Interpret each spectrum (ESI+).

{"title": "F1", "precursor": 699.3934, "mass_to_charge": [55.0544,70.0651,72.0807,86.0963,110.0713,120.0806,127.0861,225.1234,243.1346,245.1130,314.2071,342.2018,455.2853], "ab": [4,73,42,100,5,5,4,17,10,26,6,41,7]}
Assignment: Fragments with one fitting formula: 86.0963 C5H12N+, 72.0807 C4H10N+, 70.0651 C4H8N+. No formula scored well. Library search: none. Elutes at 4.7 min.

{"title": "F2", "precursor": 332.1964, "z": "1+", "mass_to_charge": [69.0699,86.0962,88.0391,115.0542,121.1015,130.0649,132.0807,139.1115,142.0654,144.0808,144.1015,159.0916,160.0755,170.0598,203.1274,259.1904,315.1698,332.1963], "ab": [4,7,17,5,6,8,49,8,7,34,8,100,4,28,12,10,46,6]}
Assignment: Mass differences fit NH3 to 315.1698. [M+H]+ of C18H25N3O3; probably COC(=O)C(CC(C)C)NC(=O)C(N)Cc1c[nH]c2ccccc12 or a near isomer. Elutes at 4.7 min.
Candidates for C18H25N3O3 [M+H]+, with the chance of each: COC(=O)C(CC(C)C)NC(=O)C(N)Cc1c[nH]c2ccccc12: 0.74; something else: 0.26

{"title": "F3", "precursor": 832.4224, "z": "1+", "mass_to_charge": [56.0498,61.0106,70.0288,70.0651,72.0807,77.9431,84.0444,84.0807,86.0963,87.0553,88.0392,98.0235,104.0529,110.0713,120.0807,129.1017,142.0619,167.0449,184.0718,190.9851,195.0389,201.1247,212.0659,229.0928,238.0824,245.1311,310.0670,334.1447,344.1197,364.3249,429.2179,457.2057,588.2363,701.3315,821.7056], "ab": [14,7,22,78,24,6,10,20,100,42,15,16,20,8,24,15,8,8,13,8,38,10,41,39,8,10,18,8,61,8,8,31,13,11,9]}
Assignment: Fragments with one fitting formula: 120.0807 C8H10N+, 87.0553 C3H7N2O+, 86.0963 C5H12N+, 72.0807 C4H10N+, 70.0651 C4H8N+. No formula scored well. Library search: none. Elutes at 4.7 min.

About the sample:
Organism: Mus musculus
Acquired on: Q Exactive
Study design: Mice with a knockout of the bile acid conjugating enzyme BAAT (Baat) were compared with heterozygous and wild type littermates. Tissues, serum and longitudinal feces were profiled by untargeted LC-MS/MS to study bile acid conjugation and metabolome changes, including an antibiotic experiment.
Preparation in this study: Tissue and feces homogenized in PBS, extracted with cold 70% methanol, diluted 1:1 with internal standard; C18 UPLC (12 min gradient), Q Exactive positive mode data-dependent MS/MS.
Genotype: wild type
Extract: 70% methanol
Material: duodenum
Project: BAAT knockout mouse metabolome
Repository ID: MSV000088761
